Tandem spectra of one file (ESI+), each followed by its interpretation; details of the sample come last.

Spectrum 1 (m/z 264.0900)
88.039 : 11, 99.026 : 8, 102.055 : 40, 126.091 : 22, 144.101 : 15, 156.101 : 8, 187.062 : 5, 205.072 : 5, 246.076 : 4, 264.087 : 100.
Fragments with one fitting formula: 156.101 C8H14NO2+, 144.101 C7H14NO2+, 126.091 C7H12NO+, 102.055 C4H8NO2+, 88.039 C3H6NO2+. Eluted at 0.9 min.

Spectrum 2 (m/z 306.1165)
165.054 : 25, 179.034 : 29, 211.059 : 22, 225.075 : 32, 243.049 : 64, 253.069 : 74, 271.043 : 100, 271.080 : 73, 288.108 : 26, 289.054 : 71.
Tentative composition C12H20NO8+. (p = 0.88). Eluted at 0.9 min.
Fragment ions: 165.054 = C9H9O3+; 179.034 = C9H7O4+; 211.059 = C10H11O5+; 225.075 = C11H13O5+; 243.049 = C10H11O7+; 253.069 = C12H13O6+; 271.080 = C12H15O7+

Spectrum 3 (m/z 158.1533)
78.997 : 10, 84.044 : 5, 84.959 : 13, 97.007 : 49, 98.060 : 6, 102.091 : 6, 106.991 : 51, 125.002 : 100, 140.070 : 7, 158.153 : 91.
Tentative composition C9H20NO+. Much of the strong signal is not assigned to this ion. Eluted at 0.9 min.

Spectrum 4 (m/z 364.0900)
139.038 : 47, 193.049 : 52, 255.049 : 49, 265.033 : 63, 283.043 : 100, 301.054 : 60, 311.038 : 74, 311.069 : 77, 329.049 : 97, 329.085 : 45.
Fragments with one fitting formula: 139.038 C7H7O3+. Eluted at 0.9 min.

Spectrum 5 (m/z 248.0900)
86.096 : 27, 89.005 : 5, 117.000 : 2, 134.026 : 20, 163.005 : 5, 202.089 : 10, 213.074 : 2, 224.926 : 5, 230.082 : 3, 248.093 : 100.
Fragments with one fitting formula: 86.096 C5H12N+. Eluted at 1.0 min.

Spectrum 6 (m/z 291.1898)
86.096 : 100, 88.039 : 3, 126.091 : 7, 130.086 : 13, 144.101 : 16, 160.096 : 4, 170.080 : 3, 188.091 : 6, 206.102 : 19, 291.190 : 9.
Tentative formulas, best first: C13H27N2O5+ (95% of fragment height). Top candidate: [M+H]+ of C13H26N2O5. Under C13H27N2O5+: main product ions: 206.102 C8H16NO5+, 188.091 C8H14NO4+, 144.101 C7H14NO2+, 130.086 C6H12NO2+, 126.091 C7H12NO+, 86.096 C5H12N+. Eluted at 1.2 min.

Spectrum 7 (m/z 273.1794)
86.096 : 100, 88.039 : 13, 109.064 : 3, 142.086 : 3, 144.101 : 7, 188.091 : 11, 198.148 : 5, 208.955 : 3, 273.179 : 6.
Tentative formulas, best first: C13H25N2O4+ (72% of fragment height). Top candidate: [M+H]+ of C13H24N2O4. Under C13H25N2O4+: assigned ions: 198.148 C11H20NO2+, 188.091 C8H14NO4+, 144.101 C7H14NO2+, 88.039 C3H6NO2+, 86.096 C5H12N+. Eluted at 3.0 min.

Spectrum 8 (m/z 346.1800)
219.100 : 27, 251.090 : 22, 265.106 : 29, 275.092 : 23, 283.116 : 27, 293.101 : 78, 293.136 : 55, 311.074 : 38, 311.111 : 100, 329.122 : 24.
Not annotated. Eluted at 3.4 min.

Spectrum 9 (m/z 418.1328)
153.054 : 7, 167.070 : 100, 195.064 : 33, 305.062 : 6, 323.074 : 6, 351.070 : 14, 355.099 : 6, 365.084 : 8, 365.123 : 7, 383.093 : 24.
Tentative formulas, best first: C17H24NO11+ (77% of fragment height). Under C17H24NO11+: assigned ions: 365.084 C17H17O9+, 355.099 C16H19O9+, 351.070 C16H15O9+, 323.074 C15H15O8+, 195.064 C10H11O4+, 167.070 C9H11O3+, 153.054 C8H9O3+. Eluted at 3.4 min.

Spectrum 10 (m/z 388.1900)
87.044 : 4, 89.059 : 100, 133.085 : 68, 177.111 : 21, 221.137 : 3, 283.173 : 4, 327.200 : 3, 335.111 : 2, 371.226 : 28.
Fragments with one fitting formula: 133.085 C6H13O3+, 89.059 C4H9O2+. Eluted at 3.5 min.

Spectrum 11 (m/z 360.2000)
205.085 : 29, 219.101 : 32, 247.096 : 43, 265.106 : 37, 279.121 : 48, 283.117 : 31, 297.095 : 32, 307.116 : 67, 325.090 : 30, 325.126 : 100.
Tentative composition C17H30NO7+. Much of the strong signal is not assigned to this ion. Eluted at 4.0 min.

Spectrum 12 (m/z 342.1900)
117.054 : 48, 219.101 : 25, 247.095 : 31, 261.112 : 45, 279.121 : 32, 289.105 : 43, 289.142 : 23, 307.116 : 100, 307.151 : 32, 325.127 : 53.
Likely calcium adduct ion: CaC11H32N3O6+. (p = 0.64). Eluted at 4.2 min.

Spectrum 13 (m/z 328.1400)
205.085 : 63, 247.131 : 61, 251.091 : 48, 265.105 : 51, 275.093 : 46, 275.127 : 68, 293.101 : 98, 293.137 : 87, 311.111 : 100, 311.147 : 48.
Tentative composition C15H22NO7+. (p = 0.79). Eluted at 4.3 min.
Fragment ions: 205.085 = C12H13O3+; 251.091 = C13H15O5+; 265.105 = C14H17O5+; 293.101 = C15H17O6+; 311.111 = C15H19O7+

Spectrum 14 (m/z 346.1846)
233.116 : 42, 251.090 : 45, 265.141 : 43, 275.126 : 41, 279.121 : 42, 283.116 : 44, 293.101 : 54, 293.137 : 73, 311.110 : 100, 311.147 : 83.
Likely formula C16H24O7 ([M+NH4]+, ion C16H28NO7+). (p = 0.95). Eluted at 4.5 min.
Fragment ions: 233.116 = C14H17O3+; 251.090 = C13H15O5+; 275.126 = C16H19O4+; 279.121 = C15H19O5+; 283.116 = C14H19O6+; 293.137 = C16H21O5+; 311.147 = C16H23O6+

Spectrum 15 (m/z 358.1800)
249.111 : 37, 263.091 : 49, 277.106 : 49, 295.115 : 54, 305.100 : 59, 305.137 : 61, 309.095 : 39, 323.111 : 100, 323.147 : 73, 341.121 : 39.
No annotation. Eluted at 4.5 min.

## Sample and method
Source given for the study: environmental samples
Mass spectrometer: Q Exactive
Setting: Amazon rain-forest soil
Material: soil dissolved organic matter
Method: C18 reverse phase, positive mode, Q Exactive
Extract: solid phase extraction (PPL), methanol
Data set: Soil DOM
Keywords: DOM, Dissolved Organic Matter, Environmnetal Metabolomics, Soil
